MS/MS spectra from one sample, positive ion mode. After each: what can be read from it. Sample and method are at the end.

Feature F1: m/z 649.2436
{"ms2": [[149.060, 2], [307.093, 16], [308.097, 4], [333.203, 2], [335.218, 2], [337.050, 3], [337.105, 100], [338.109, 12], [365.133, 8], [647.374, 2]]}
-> Ranked ion formulas (unconfirmed): C27H41N2O16+ 0.38. RT = 4.9 min

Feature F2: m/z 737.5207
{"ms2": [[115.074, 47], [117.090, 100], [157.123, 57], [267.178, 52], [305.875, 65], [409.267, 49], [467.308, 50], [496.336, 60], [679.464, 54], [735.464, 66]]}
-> Low-mass fragments fit 157.123 C9H17O2+. RT = 8.6 min

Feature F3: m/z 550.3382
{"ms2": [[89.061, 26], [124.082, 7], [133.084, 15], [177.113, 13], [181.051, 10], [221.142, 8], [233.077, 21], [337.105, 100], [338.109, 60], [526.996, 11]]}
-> Tentative composition C30H48NO8+. This scan alone may not settle the call. Much of the strong signal is not assigned to this ion. RT = 3.7 min

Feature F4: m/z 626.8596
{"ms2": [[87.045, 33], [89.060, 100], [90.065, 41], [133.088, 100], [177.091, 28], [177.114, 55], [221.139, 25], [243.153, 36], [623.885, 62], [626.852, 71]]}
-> Low-mass fragments fit 89.060 C4H9O2+, 87.045 C4H7O2+. RT = 3.5 min

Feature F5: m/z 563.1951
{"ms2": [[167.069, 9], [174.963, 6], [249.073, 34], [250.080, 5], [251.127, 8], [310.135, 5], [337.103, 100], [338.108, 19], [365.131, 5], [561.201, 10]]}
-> Ranked ion formulas (unconfirmed): C18H36N4O14P+ 0.08. RT = 2.5 min

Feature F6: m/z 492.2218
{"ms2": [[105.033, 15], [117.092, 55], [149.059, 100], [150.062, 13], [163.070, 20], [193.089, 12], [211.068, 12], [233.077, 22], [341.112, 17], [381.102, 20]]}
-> Tentative composition C25H34NO9+. Another ion of the same compound would help confirm this. RT = 5.0 min.
Assigned peaks: 105.033: C7H5O+; 117.092: C6H13O2+; 149.059: C9H9O2+; 193.089: C14H11N+•

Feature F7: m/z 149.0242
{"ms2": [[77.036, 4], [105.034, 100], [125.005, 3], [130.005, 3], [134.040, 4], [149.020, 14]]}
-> Tentative composition C8H5O3+. This scan alone may not settle the call. RT = 1.5 min.
Assigned peaks: 105.034: C7H5O+ (loss of CO2)

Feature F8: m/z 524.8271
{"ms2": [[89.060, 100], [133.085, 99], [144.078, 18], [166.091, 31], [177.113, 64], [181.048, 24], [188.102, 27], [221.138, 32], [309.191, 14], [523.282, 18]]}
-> Low-mass fragments fit 89.060 C4H9O2+. RT = 3.3 min

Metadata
Sample origin: Homo sapiens
Acquired on: maXis
Study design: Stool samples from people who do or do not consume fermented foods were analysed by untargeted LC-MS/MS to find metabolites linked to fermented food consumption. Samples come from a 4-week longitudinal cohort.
Sample: material: feces
Data set: Danone fermentation study
